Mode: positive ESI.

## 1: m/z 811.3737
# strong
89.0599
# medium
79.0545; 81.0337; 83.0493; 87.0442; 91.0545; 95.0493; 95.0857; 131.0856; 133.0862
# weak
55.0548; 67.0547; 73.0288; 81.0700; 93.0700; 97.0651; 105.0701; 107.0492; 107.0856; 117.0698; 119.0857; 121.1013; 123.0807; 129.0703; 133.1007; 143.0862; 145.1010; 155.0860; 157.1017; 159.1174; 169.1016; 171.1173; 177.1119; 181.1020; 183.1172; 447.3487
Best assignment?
Small ions: 171.1173 C13H15+, 169.1016 C13H13+, 159.1174 C12H15+, 157.1017 C12H13+, 155.0860 C12H11+, 145.1010 C11H13+, 143.0862 C11H11+, 131.0856 C10H11+, 129.0703 C10H9+, 121.1013 C9H13+, 119.0857 C9H11+, 117.0698 C9H9+, 107.0856 C8H11+, 105.0701 C8H9+, 95.0857 C7H11+, 93.0700 C7H9+, 91.0545 C7H7+, 89.0599 C4H9O2+, 87.0442 C4H7O2+, 81.0700 C6H9+, 79.0545 C6H7+, 73.0288 C3H5O2+, 67.0547 C5H7+, 55.0548 C4H7+. tR 5.9 min.

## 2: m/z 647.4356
# strong
89.0599 [C4H9O2+]
# medium
71.0859 [C5H11+]; 73.0289 [C3H5O2+]; 79.0545 [C6H7+]; 81.0337 [C5H5O+]; 81.0703 [C6H9+]; 87.0443 [C4H7O2+]; 93.0700 [C7H9+]; 95.0857 [C7H11+]; 131.0854 [C10H11+]; 133.0863; 143.0341 [C6H7O4+]; 199.1695 [C12H23O2+]; 225.0072; 321.2419 [C20H33O3+]; 647.4380 [precursor]
# weak
57.0704 [C4H9+]; 67.0546 [C5H7+]; 83.0493 [C5H7O+]; 85.1014 [C6H13+]; 91.0543 [C7H7+]; 105.0701 [C8H9+]; 107.0859 [C8H11+]; 119.0858 [C9H11+]; 121.1018 [C9H13+]; 129.0700 [C10H9+]; 133.1016; 143.0861 [C11H11+]; 145.0495 [C6H9O4+]; 145.1014 [C11H13+]; 159.1174 [C12H15+]; 171.1382 [C10H19O2+]; 177.1128; 225.1651 [C17H21+]; 226.1676; 447.3489
Annotation?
Best ion formula, uncertain: C34H63O11+. (p = 0.56). tR 6.0 min.

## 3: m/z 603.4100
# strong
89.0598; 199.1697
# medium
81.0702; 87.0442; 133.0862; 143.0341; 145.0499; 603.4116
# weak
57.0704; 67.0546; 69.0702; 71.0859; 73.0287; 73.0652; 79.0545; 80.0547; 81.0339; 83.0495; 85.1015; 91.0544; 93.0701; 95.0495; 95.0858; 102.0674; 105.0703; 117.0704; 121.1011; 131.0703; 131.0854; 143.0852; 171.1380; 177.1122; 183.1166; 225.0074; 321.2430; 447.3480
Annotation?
Ranked ion formulas (unconfirmed): C32H59O10+, score 0.38. Small ions: 121.1011 C9H13+, 117.0704 C9H9+, 105.0703 C8H9+, 95.0858 C7H11+, 93.0701 C7H9+, 91.0544 C7H7+, 89.0598 C4H9O2+, 87.0442 C4H7O2+, 85.1015 C6H13+, 81.0702 C6H9+, 79.0545 C6H7+, 73.0652 C4H9O+, 73.0287 C3H5O2+, 71.0859 C5H11+, 67.0546 C5H7+, 57.0704 C4H9+. tR 6.0 min.

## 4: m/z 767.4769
# strong
89.0598 [C4H9O2+]; 321.1222; 767.4780 [precursor]
# medium
67.0546 [C5H7+]; 79.0545 [C6H7+]; 81.0337 [C5H5O+]; 81.0702 [C6H9+]; 83.0494 [C5H7O+]; 87.0444 [C4H7O2+]; 91.0544 [C7H7+]; 93.0701 [C7H9+]; 95.0491 [C6H7O+]; 95.0857 [C7H11+]; 105.0702 [C8H9+]; 131.0856 [C10H11+]; 133.0862; 233.0703; 277.0960
# weak
55.0548 [C4H7+]; 71.0494 [C4H7O+]; 73.0287 [C3H5O2+]; 97.0650 [C6H9O+]; 107.0493 [C7H7O+]; 107.0857 [C8H11+]; 117.0700 [C9H9+]; 119.0857 [C9H11+]; 123.0807 [C8H11O+]; 129.0700 [C10H9+]; 133.1017; 143.0857 [C11H11+]; 147.0805 [C10H11O+]; 149.0964 [C10H13O+]; 157.1008 [C12H13+]; 177.1125; 199.1698 [C12H23O2+]; 447.3477
What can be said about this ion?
Best ion formula, uncertain: C36H72NaO15+. Another ion of the same compound would help confirm this. (p = 0.66). tR 6.0 min.

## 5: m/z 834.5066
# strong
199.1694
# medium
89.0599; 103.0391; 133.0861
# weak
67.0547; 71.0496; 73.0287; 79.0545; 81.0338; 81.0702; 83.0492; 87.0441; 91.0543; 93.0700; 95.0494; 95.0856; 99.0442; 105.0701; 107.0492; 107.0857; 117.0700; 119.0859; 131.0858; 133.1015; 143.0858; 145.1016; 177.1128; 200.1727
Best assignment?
Small ions: 131.0858 C10H11+, 105.0701 C8H9+, 103.0391 C4H7O3+, 95.0856 C7H11+, 93.0700 C7H9+, 91.0543 C7H7+, 89.0599 C4H9O2+, 87.0441 C4H7O2+, 81.0702 C6H9+, 79.0545 C6H7+, 73.0287 C3H5O2+. tR 6.1 min.

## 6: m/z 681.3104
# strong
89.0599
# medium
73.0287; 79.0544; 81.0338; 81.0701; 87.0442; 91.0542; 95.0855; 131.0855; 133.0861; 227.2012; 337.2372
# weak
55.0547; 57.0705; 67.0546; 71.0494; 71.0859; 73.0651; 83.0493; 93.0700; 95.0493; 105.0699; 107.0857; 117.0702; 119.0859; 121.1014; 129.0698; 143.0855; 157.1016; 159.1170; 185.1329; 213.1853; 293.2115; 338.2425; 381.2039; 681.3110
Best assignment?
Ranked ion formulas (unconfirmed): C34H49O14+, score 0.25. Small ions: 159.1170 C12H15+, 157.1016 C12H13+, 143.0855 C11H11+, 131.0855 C10H11+, 129.0698 C10H9+, 121.1014 C9H13+, 119.0859 C9H11+, 117.0702 C9H9+, 107.0857 C8H11+, 105.0699 C8H9+, 95.0855 C7H11+, 93.0700 C7H9+, 91.0542 C7H7+, 89.0599 C4H9O2+, 87.0442 C4H7O2+, 81.0701 C6H9+, 79.0544 C6H7+, 73.0287 C3H5O2+, 71.0859 C5H11+, 67.0546 C5H7+, 57.0705 C4H9+, 55.0547 C4H7+. tR 6.1 min.

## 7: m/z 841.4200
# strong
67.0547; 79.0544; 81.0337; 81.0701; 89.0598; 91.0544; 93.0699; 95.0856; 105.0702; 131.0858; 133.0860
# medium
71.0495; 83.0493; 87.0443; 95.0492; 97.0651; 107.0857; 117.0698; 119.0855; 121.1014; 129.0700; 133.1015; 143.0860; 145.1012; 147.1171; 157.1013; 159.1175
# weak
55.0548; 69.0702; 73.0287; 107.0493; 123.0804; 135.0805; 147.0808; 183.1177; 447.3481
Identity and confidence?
Small ions: 159.1175 C12H15+, 157.1013 C12H13+, 147.1171 C11H15+, 145.1012 C11H13+, 143.0860 C11H11+, 131.0858 C10H11+, 129.0700 C10H9+, 121.1014 C9H13+, 119.0855 C9H11+, 117.0698 C9H9+, 107.0857 C8H11+, 105.0702 C8H9+, 95.0856 C7H11+, 93.0699 C7H9+, 91.0544 C7H7+, 89.0598 C4H9O2+, 87.0443 C4H7O2+, 81.0701 C6H9+, 79.0544 C6H7+, 73.0287 C3H5O2+, 71.0495 C4H7O+, 69.0702 C5H9+, 67.0547 C5H7+, 55.0548 C4H7+. tR 6.1 min.

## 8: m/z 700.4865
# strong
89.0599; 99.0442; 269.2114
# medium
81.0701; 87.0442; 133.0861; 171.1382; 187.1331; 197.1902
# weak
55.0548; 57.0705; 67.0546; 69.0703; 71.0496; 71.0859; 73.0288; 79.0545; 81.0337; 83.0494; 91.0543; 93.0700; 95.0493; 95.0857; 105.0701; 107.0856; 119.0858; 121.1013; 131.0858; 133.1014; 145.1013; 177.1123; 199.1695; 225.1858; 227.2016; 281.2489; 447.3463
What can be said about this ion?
Ranked ion formulas (unconfirmed): C38H71NO8P+, score 0.15. Small ions: 145.1013 C11H13+, 131.0858 C10H11+, 121.1013 C9H13+, 119.0858 C9H11+, 107.0856 C8H11+, 105.0701 C8H9+, 95.0857 C7H11+, 93.0700 C7H9+, 91.0543 C7H7+, 89.0599 C4H9O2+, 87.0442 C4H7O2+, 81.0701 C6H9+, 79.0545 C6H7+, 73.0288 C3H5O2+, 71.0859 C5H11+, 71.0496 C4H7O+, 69.0703 C5H9+, 67.0546 C5H7+, 57.0705 C4H9+, 55.0548 C4H7+. tR 6.2 min.

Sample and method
Instrument: Q Exactive
Method: C18 RP-UHPLC Q Exactive positive
Run type: blank
Project: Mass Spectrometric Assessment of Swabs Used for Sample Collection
